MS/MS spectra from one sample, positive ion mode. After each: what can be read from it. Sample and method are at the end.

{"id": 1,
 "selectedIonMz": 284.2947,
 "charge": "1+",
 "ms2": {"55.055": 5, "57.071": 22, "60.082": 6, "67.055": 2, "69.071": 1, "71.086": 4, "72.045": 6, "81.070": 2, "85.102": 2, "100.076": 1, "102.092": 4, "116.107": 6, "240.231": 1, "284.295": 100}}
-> [M+H]+ of C18H37NO; a weak lead is N,N-dimethylhexadecanamide, CCCCCCCCCCCCCCCC(=O)N(C)C or something close to it. Class: Fatty Acyls. tR 11.6 min. Collision energy 60.
Peaks:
- 55.055 = C4H7+
- 57.071 = C4H9+
- 60.082 = C3H10N+
- 67.055 = C5H7+
- 69.071 = C5H9+
- 71.086 = C5H11+
- 72.045 = C3H6NO+
- 81.070 = C6H9+
- 85.102 = C6H13+ (loss of C12H25NO)
- 100.076 = C5H10NO+ (loss of C13H28)
- 102.092 = C5H12NO+ (loss of C13H26)
- 116.107 = C6H14NO+ (loss of C12H24)
- 284.295 = precursor
Chance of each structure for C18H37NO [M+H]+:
- N,N-dimethylhexadecanamide, CCCCCCCCCCCCCCCC(=O)N(C)C, p=0.59
- other, p=0.41

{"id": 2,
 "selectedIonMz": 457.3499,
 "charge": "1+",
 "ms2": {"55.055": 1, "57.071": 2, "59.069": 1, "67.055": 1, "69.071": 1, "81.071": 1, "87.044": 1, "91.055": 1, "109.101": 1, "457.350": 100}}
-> Likely formula C24H50O6 ([M+Na]+, ion C24H50NaO6+). Class: Organooxygen compounds. This ion alone may not settle the call. tR 11.6 min. Collision energy 60.
Peaks:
- 55.055 = C4H7+
- 57.071 = C4H9+
- 67.055 = C5H7+
- 69.071 = C5H9+
- 81.071 = C6H9+
- 87.044 = C4H7O2+
- 91.055 = C7H7+
- 109.101 = C8H13+
- 457.350 = precursor

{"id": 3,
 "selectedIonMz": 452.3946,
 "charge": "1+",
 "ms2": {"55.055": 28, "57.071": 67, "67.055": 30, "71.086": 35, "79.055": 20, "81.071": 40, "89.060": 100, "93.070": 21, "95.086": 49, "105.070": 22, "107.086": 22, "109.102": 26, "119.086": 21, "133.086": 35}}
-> Likely formula C24H50O6 ([M+NH4]+, ion C24H54NO6+). Class: Organooxygen compounds. tR 11.6 min. Collision energy 60.
Peaks:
- 55.055 = C4H7+
- 57.071 = C4H9+
- 67.055 = C5H7+
- 71.086 = C5H11+
- 79.055 = C6H7+
- 81.071 = C6H9+
- 93.070 = C7H9+
- 95.086 = C7H11+
- 105.070 = C8H9+
- 107.086 = C8H11+
- 109.102 = C8H13+
- 119.086 = C9H11+
Chance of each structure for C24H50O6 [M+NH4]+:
- CCCCCCCCCCCCCCOCCOCCOCCOCCOCCO, p=0.46
- other, p=0.54

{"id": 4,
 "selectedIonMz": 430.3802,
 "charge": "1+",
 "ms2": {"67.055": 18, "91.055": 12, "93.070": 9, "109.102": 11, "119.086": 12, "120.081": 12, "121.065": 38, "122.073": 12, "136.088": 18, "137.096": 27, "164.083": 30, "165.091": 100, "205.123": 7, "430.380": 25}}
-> By mass alone: 121.065 C8H9O+, 120.081 C8H10N+, 119.086 C9H11+, 109.102 C8H13+, 93.070 C7H9+, 91.055 C7H7+. tR 11.6 min. Collision energy 60.

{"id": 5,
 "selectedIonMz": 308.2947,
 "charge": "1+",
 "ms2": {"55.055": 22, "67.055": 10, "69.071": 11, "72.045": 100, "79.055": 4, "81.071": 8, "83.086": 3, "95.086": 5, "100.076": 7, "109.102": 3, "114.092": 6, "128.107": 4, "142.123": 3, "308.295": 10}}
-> A weak lead: FA 18:2 amide of dimethylamine, C20H37NO, [M+H]+. tR 11.6 min. Collision energy 60.
Peaks:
- 55.055 = C4H7+
- 67.055 = C5H7+
- 69.071 = C5H9+
- 72.045 = C3H6NO+
- 81.071 = C6H9+
- 95.086 = C7H11+
- 100.076 = C5H10NO+
- 114.092 = C6H12NO+ (loss of C14H26)
- 308.295 = precursor

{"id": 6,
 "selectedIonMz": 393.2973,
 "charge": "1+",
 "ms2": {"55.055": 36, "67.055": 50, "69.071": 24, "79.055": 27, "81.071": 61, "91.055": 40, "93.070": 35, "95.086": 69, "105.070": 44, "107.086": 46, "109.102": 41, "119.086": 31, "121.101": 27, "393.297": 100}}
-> Likely formula C22H42O4 ([M+Na]+, ion C22H42NaO4+). tR 11.7 min. Collision energy 60.
Peaks:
- 55.055 = C4H7+
- 67.055 = C5H7+
- 69.071 = C5H9+
- 79.055 = C6H7+
- 81.071 = C6H9+
- 91.055 = C7H7+
- 93.070 = C7H9+
- 95.086 = C7H11+
- 105.070 = C8H9+
- 107.086 = C8H11+
- 109.102 = C8H13+
- 119.086 = C9H11+
- 121.101 = C9H13+
- 393.297 = precursor

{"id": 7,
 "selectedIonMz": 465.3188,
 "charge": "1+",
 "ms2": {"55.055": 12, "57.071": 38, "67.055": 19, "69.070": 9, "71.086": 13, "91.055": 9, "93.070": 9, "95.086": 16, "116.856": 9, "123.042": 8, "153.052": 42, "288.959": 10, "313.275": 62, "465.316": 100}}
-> By mass alone: 95.086 C7H11+, 93.070 C7H9+, 91.055 C7H7+, 71.086 C5H11+, 69.070 C5H9+. tR 11.7 min. Collision energy 60.

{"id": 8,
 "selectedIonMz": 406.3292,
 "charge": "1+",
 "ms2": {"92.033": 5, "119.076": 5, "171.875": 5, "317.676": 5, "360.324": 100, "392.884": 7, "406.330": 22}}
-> Tentative composition C23H45NNaO3+. tR 11.8 min. Collision energy 60.

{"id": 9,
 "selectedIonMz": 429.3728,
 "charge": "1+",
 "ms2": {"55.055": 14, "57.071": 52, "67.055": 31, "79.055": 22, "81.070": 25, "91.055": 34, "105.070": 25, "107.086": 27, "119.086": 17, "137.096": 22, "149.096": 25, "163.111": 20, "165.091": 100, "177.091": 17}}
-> Tentative composition C29H49O2+. tR 11.8 min. Collision energy 60.
Peaks:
- 55.055 = C4H7+
- 57.071 = C4H9+
- 67.055 = C5H7+
- 79.055 = C6H7+
- 81.070 = C6H9+
- 91.055 = C7H7+
- 105.070 = C8H9+
- 107.086 = C8H11+
- 119.086 = C9H11+
- 137.096 = C9H13O+
- 149.096 = C10H13O+
- 165.091 = C10H13O2+
- 177.091 = C11H13O2+

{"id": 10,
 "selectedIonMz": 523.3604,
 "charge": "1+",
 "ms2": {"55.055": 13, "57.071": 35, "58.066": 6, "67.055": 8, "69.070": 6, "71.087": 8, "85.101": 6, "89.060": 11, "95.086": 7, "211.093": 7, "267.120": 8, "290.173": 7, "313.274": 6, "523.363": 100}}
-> Tentative composition C28H52NaO7+. tR 11.8 min. Collision energy 60.
Peaks:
- 55.055 = C4H7+
- 57.071 = C4H9+
- 67.055 = C5H7+
- 69.070 = C5H9+
- 71.087 = C5H11+
- 85.101 = C6H13+
- 95.086 = C7H11+
- 523.363 = precursor

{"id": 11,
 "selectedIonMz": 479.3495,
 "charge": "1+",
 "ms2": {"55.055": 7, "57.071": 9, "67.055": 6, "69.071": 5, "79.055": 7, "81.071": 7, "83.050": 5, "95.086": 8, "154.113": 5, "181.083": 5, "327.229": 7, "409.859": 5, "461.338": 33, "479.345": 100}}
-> By mass alone: 95.086 C7H11+, 83.050 C5H7O+, 81.071 C6H9+, 79.055 C6H7+. tR 11.9 min. Collision energy 60.

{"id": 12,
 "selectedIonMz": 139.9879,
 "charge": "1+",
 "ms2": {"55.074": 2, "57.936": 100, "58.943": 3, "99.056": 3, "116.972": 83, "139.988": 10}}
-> Reads as inorganic or metal-containing ion. This scan alone may not settle the call. tR 11.9 min. Collision energy 60.

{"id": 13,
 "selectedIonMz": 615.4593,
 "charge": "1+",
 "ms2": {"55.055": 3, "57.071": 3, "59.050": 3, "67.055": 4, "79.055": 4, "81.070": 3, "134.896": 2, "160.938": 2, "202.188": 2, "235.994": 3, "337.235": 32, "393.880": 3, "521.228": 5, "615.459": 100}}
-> Tentative composition C36H64NaO6+. This scan alone may not settle the call. tR 11.9 min. Collision energy 60.

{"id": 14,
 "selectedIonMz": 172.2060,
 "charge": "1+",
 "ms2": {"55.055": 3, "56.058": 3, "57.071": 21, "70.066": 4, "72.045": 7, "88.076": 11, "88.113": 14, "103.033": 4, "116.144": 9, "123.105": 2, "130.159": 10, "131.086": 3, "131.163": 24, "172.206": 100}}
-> Likely formula C11H25N ([M+H]+, ion C11H26N+). Class: Organonitrogen compounds. tR 12.0 min. Collision energy 60.
Peaks:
- 55.055 = C4H7+ (loss of C7H19N)
- 57.071 = C4H9+ (loss of C7H17N)
- 88.113 = C5H14N+ (loss of C6H12)
- 116.144 = C7H18N+ (loss of C4H8)
- 130.159 = C8H20N+ (loss of C3H6)
- 172.206 = precursor
Chance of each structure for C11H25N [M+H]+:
- Iproheptine, CC(C)CCCC(C)NC(C)C, p=0.40
- 3-methyl-N-pentan-2-ylpentan-2-amine, CCCC(C)NC(C)C(C)CC, p=0.05
- undecan-1-amine, CCCCCCCCCCCN, p=0.03
- other, p=0.52

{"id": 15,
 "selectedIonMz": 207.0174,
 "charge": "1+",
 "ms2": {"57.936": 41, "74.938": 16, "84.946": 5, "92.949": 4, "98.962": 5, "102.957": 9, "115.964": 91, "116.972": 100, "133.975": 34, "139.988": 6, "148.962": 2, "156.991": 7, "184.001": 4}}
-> Reads as inorganic or metal-containing ion. tR 12.0 min. Collision energy 60.

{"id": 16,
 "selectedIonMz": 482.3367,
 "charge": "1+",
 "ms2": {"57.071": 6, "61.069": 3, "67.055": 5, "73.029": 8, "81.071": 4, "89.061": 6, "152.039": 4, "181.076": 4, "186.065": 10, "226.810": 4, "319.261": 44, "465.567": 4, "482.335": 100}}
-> By mass alone: 89.061 C4H9O2+, 73.029 C3H5O2+, 67.055 C5H7+. tR 12.1 min. Collision energy 60.

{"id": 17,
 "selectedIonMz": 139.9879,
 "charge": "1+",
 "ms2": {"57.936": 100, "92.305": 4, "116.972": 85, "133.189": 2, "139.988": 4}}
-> Reads as inorganic or metal-containing ion. tR 12.1 min. Collision energy 60.

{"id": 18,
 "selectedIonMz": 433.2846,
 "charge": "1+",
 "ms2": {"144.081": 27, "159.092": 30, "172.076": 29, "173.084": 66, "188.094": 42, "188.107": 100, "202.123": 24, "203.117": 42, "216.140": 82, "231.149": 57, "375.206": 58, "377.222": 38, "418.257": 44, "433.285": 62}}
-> [M+H]+ of C28H36N2O2, probably CCOc1ccc2c(c1)C(C)=CC(C)(C)N2c1cc(OCC)cc2c1NC(C)(C)C=C2C. tR 12.2 min. Collision energy 60.
Peaks:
- 144.081 = C10H10N+
- 159.092 = C10H11N2+
- 172.076 = C11H10NO+
- 173.084 = C11H11NO+•
- 188.107 = C12H14NO+
- 202.123 = C13H16NO+
- 216.140 = C14H18NO+
- 433.285 = precursor
Chance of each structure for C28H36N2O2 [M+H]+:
- CCOc1ccc2c(c1)C(C)=CC(C)(C)N2c1cc(OCC)cc2c1NC(C)(C)C=C2C, p=0.73
- other, p=0.27

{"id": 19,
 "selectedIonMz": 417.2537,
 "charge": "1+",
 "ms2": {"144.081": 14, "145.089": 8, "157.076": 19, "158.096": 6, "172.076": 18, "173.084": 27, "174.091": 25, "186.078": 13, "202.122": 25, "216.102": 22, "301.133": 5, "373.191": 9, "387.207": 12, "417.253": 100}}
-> Unassigned. tR 12.2 min. Collision energy 60.

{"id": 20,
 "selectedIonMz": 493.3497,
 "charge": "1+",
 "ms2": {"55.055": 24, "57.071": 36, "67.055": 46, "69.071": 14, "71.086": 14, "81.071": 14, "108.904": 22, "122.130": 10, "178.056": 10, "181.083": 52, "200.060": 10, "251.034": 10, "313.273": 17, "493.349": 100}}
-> By mass alone: 69.071 C5H9+, 67.055 C5H7+. tR 12.3 min. Collision energy 60.

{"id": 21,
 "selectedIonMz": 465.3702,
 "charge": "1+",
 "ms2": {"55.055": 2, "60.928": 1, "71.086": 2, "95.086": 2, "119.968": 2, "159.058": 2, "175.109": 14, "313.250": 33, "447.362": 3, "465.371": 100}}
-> Tentative composition C30H50NaO2+. tR 12.4 min. Collision energy 60.

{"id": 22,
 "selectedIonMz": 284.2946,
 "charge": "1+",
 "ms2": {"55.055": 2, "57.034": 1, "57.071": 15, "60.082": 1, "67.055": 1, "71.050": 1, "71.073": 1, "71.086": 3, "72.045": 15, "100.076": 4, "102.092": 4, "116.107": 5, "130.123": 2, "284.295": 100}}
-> [M+H]+ of C18H37NO; a weak lead is N,N-dimethylhexadecanamide, CCCCCCCCCCCCCCCC(=O)N(C)C or something close to it. Class: Fatty Acyls. tR 12.4 min. Collision energy 60.
Peaks:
- 55.055 = C4H7+
- 57.034 = C3H5O+
- 57.071 = C4H9+
- 60.082 = C3H10N+
- 67.055 = C5H7+
- 71.086 = C5H11+
- 72.045 = C3H6NO+
- 100.076 = C5H10NO+ (loss of C13H28)
- 102.092 = C5H12NO+ (loss of C13H26)
- 116.107 = C6H14NO+ (loss of C12H24)
- 130.123 = C7H16NO+ (loss of C11H22)
- 284.295 = precursor
Chance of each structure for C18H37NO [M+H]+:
- N,N-dimethylhexadecanamide, CCCCCCCCCCCCCCCC(=O)N(C)C, p=0.63
- other, p=0.37

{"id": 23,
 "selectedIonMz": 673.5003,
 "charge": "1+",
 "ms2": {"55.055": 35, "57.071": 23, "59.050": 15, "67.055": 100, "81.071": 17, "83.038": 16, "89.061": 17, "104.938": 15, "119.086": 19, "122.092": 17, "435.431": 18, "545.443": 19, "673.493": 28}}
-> By mass alone: 119.086 C9H11+, 81.071 C6H9+, 67.055 C5H7+. tR 12.4 min. Collision energy 60.

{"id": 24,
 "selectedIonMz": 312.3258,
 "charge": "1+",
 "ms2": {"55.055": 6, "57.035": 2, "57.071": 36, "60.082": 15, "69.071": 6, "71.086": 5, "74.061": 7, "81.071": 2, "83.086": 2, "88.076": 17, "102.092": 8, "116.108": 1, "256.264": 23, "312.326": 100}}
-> [M+H]+ of C20H41NO; a weak lead is N-(4-methylpentyl)tetradecanamide, CCCCCCCCCCCCCC(=O)NCCCC(C)C or something close to it. Class: Fatty Acyls. tR 12.4 min. Collision energy 60.
Peaks:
- 55.055 = C4H7+
- 57.035 = C3H5O+
- 57.071 = C4H9+
- 60.082 = C3H10N+
- 69.071 = C5H9+
- 71.086 = C5H11+
- 74.061 = C3H8NO+
- 81.071 = C6H9+
- 83.086 = C6H11+
- 88.076 = C4H10NO+
- 102.092 = C5H12NO+
- 116.108 = C6H14NO+ (loss of C14H28)
- 312.326 = precursor

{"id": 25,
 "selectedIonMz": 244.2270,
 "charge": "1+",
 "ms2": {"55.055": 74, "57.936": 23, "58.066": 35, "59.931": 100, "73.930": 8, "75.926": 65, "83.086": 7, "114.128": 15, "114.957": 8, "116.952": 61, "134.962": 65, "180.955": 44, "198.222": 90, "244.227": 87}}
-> Likely formula C14H29NO2 ([M+H]+, ion C14H30NO2+). Much of the strong signal is not assigned to this ion. tR 12.5 min. Collision energy 60.

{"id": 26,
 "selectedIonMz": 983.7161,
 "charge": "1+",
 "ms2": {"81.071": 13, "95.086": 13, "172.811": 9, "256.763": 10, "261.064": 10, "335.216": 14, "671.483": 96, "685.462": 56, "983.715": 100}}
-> By mass alone: 95.086 C7H11+, 81.071 C6H9+. tR 12.5 min. Collision energy 60.

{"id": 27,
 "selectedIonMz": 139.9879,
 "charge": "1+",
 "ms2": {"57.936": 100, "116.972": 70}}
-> Reads as inorganic or metal-containing ion. tR 12.6 min. Collision energy 60.

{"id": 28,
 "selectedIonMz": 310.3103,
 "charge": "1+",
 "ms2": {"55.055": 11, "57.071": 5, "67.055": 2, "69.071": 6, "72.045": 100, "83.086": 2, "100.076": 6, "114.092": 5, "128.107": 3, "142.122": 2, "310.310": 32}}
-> Likely the lipid FA 18:1 amide of dimethylamine (C20H39NO, [M+H]+). tR 12.6 min. Collision energy 60.
Peaks:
- 55.055 = C4H7+
- 57.071 = C4H9+
- 69.071 = C5H9+
- 72.045 = C3H6NO+
- 100.076 = C5H10NO+
- 114.092 = C6H12NO+ (loss of C14H28)
- 310.310 = precursor

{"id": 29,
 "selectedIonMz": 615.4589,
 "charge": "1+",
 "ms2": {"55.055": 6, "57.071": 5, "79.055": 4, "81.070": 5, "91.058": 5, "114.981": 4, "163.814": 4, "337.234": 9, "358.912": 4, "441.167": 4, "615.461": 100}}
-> Tentative composition C36H64NaO6+. This scan alone may not settle the call. tR 12.6 min. Collision energy 60.

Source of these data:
Species: Rattus norvegicus
MS platform: Thermo Q Exactive Orbitrap
This injection: material: feces; dose: 0.07875 g/kg body weight; time: 2 weeks; treatment: Rhododendron molle extract; health: CCl4-induced liver fibrosis; sample source: RM
Study: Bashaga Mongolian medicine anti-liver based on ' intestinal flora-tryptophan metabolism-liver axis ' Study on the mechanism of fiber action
